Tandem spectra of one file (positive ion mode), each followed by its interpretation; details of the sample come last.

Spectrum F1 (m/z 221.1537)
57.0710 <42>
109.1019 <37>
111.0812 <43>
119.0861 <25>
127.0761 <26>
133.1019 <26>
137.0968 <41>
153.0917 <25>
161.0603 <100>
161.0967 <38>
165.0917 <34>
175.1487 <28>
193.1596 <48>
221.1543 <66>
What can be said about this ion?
Mass differences fit CO to 193.1596, CH2O2 to 175.1487, C4H8 to 165.0917, C5H8 to 153.0917. Fragments with one fitting formula: 133.1019 C10H13+, 127.0761 C7H11O2+, 119.0861 C9H11+, 111.0812 C7H11O+, 109.1019 C8H13+, 57.0710 C4H9+. No formula scored well. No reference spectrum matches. Eluted at 11.1 min.

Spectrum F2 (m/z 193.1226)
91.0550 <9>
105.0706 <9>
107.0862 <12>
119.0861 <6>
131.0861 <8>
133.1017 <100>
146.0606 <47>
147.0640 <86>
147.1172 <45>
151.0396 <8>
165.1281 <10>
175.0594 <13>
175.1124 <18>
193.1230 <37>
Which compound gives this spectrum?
Tentatively Jasmonic acid, CCC=CCC1C(=O)CCC1CC(=O)O (C12H18O3, [M+H-H2O]+). Confidence 0.61. Eluted at 11.2 min.
Chance of each structure: Jasmonic acid, CCC=CCC1C(=O)CCC1CC(=O)O as [M+H-H2O]+ 0.61 | 3a,4,5,5a,6,7,8,9b-octahydro-3H-benzo[g][1]benzofuran-2-one, O=C1CC2CCC3CCCC=C3C2O1 as [M+H]+ 0.03 | other 0.36
Peak assignments: 91.0550: C7H7+ | 105.0706: C8H9+ loss of C4H8O2 | 107.0862: C8H11+ loss of C4H6O2 | 119.0861: C9H11+ loss of C3H6O2 | 131.0861: C10H11+ loss of C2H6O2 | 133.1017: C10H13+ loss of C2H4O2 | 147.1172: C11H15+ loss of CH2O2 | 165.1281: C11H17O+ loss of CO | 175.1124: C12H15O+ loss of H2O | 193.1230: C12H17O2+ (precursor)

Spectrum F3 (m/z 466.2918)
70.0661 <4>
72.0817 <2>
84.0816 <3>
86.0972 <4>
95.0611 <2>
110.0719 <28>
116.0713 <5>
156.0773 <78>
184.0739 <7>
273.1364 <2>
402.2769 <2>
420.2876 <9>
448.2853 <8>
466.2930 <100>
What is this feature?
Likely formula C24H39N3O6 ([M+H]+, ion C24H40N3O6+). Class: Carboxylic acids and derivatives. Confidence 0.75. Eluted at 11.2 min.
Peak assignments: 70.0661: C4H8N+ | 86.0972: C5H12N+ | 110.0719: C5H8N3+ | 116.0713: C5H10NO2+ | 156.0773: C6H10N3O2+ | 420.2876: C23H38N3O4+ loss of CH2O2 | 448.2853: C24H38N3O5+ loss of H2O | 466.2930: C24H40N3O6+ (precursor)

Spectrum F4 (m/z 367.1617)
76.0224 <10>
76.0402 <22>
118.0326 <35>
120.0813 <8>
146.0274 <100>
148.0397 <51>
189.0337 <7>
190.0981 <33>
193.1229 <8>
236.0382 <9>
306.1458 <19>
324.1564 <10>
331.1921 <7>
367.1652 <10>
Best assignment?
Best ion formula, uncertain: C16H23N4O6+. This scan alone may not settle the call. Eluted at 11.2 min.

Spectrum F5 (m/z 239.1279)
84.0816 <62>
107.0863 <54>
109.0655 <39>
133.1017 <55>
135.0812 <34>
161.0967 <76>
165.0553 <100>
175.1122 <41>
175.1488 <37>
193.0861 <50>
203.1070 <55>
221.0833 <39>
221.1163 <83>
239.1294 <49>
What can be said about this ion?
Mass differences fit 2 H2O to 203.1070, C2H6O to 193.0861, CH2O2 + H2O to 175.1122, C5H8O4 to 107.0863. Fragments with one fitting formula: 135.0812 C9H11O+, 133.1017 C10H13+, 109.0655 C7H9O+, 107.0863 C8H11+, 84.0816 C5H10N+. Possible markers: 84.0816 (lysine or pipecolate immonium). No formula scored well. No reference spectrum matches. Eluted at 11.2 min.

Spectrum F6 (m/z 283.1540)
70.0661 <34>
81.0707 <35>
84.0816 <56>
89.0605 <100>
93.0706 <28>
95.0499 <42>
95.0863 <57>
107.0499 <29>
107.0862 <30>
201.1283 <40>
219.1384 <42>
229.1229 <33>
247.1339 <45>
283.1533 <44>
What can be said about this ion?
Mass differences fit 2 H2O to 247.1339, 3 H2O to 229.1229, CH2O2 + H2O to 219.1384. Fragments with one fitting formula: 107.0862 C8H11+, 107.0499 C7H7O+, 95.0863 C7H11+, 95.0499 C6H7O+, 93.0706 C7H9+, 89.0605 C4H9O2+, 84.0816 C5H10N+, 81.0707 C6H9+, 70.0661 C4H8N+. Possible markers: 89.0605 (polyethylene glycol unit), 84.0816 (lysine or pipecolate immonium), 70.0661 (proline immonium). No formula scored well. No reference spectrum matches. Eluted at 11.2 min.

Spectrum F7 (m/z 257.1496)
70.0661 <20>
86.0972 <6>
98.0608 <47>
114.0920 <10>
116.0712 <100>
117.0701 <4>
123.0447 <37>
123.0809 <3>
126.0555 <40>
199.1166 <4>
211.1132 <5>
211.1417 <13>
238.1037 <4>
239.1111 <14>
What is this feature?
Candidate ion formulas, none certain: C12H21N2O4+ (75% of fragment height). The first would be C12H20N2O4 as [M+H]+. Under C12H21N2O4+: assigned ions: 126.0555 C6H8NO2+, 123.0447 C7H7O2+, 116.0712 C5H10NO2+, 114.0920 C6H12NO+, 98.0608 C5H8NO+, 86.0972 C5H12N+, 70.0661 C4H8N+. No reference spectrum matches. Eluted at 11.3 min.

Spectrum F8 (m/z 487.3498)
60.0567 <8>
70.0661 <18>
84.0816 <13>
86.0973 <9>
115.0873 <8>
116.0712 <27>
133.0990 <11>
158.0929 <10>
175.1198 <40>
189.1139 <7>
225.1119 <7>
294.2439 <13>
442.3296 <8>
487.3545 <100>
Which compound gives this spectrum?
Best ion formula, uncertain: C24H47N4O6+. Confidence 0.59. Eluted at 11.3 min.
Peak assignments: 70.0661: C4H8N+ | 84.0816: C5H10N+ | 86.0973: C5H12N+ | 115.0873: C5H11N2O+ | 116.0712: C5H10NO2+ | 158.0929: C6H12N3O2+ | 175.1198: C6H15N4O2+ | 225.1119: C10H15N3O3+• | 294.2439: C18H32NO2+ | 442.3296: C23H44N3O5+ loss of CH3NO | 487.3545: C24H47N4O6+ (precursor)

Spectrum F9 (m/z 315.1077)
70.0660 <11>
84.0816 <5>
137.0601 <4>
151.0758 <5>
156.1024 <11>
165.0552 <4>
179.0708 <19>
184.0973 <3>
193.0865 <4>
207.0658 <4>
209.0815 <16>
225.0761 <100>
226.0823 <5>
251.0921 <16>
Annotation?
Mass differences fit CH2O2 + H2O to 251.0921. Fragments with one fitting formula: 70.0660 C4H8N+. No formula scored well. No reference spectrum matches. Eluted at 11.3 min.

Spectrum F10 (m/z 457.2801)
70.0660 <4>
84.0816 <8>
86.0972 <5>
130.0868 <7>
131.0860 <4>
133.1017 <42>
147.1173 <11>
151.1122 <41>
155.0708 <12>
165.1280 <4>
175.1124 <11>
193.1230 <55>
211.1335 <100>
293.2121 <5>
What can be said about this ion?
Best ion formula, uncertain: C24H41O8+. Confidence 0.81. Eluted at 11.3 min.
Peak assignments: 133.1017: C10H13+ | 147.1173: C11H15+ | 151.1122: C10H15O+ | 155.0708: C8H11O3+ | 175.1124: C12H15O+ | 193.1230: C12H17O2+ | 211.1335: C12H19O3+ | 293.2121: C18H29O3+

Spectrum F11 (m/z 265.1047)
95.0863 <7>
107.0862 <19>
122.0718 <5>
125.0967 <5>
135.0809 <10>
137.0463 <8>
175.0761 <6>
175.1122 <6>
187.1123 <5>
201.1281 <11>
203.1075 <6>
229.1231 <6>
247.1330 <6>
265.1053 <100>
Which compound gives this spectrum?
Best ion formula, uncertain: C12H18NaO5+. This scan alone may not settle the call. Confidence 0.85. Eluted at 11.3 min.
Chance of each structure for C12H18O5 [M+Na]+: diethyl 4-oxocyclohexane-1,1-dicarboxylate, CCOC(=O)C1(C(=O)OCC)CCC(=O)CC1 0.10 | other 0.90
Peak assignments: 95.0863: C7H11+ | 107.0862: C8H11+ | 125.0967: C8H13O+ | 135.0809: C9H11O+ | 175.0761: C11H11O2+ loss of CH7NaO3 | 265.1053: C12H18NaO5+ (precursor)

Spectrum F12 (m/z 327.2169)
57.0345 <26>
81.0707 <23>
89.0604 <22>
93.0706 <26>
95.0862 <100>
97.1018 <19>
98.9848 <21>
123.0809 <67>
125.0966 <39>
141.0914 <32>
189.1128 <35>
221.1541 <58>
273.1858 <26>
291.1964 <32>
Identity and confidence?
Mass differences fit 2 H2O to 291.1964, 3 H2O to 273.1858. Fragments with one fitting formula: 97.1018 C7H13+, 95.0862 C7H11+, 93.0706 C7H9+, 89.0604 C4H9O2+, 81.0707 C6H9+, 57.0345 C3H5O+. Possible markers: 89.0604 (polyethylene glycol unit). No formula scored well. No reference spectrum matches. Eluted at 11.3 min.

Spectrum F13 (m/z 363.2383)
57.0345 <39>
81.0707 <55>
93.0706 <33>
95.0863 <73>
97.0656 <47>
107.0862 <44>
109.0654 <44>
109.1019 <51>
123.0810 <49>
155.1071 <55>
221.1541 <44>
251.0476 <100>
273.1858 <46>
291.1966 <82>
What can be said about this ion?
Fragments with one fitting formula: 109.1019 C8H13+, 109.0654 C7H9O+, 107.0862 C8H11+, 97.0656 C6H9O+, 95.0863 C7H11+, 93.0706 C7H9+, 81.0707 C6H9+, 57.0345 C3H5O+. No formula scored well. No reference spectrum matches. Eluted at 11.3 min.

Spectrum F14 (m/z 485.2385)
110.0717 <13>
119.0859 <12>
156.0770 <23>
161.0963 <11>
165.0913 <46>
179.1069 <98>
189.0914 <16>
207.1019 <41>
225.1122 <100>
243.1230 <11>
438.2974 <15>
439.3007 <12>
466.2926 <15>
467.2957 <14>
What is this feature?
Composition C24H37O10+; not identified further. Confidence 0.93. Eluted at 11.4 min.
Peak assignments: 119.0859: C9H11+ | 161.0963: C11H13O+ | 165.0913: C10H13O2+ | 179.1069: C11H15O2+ | 189.0914: C12H13O2+ | 207.1019: C12H15O3+ | 243.1230: C12H19O5+

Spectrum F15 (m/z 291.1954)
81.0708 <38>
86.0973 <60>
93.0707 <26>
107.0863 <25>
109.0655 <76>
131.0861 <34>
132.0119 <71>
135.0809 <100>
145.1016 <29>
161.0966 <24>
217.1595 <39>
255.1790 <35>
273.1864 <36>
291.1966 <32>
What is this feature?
Mass differences fit H2O to 273.1864. Fragments with one fitting formula: 145.1016 C11H13+, 131.0861 C10H11+, 109.0655 C7H9O+, 107.0863 C8H11+, 93.0707 C7H9+, 86.0973 C5H12N+, 81.0708 C6H9+. Possible markers: 86.0973 (leucine or isoleucine immonium). No formula scored well. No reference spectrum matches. Eluted at 11.4 min.

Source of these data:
Organism or sample type: Mus musculus
Instrument: Q-Exactive
Preparation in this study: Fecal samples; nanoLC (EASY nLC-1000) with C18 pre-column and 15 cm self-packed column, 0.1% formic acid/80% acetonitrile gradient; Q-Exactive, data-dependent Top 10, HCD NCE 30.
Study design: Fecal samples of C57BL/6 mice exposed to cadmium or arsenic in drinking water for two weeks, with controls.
Sample metadata: time: 2 weeks exposure; strain: C57BL/6; material: feces; method: nanoLC Q-Exactive positive DDA; medium: drinking water
Study: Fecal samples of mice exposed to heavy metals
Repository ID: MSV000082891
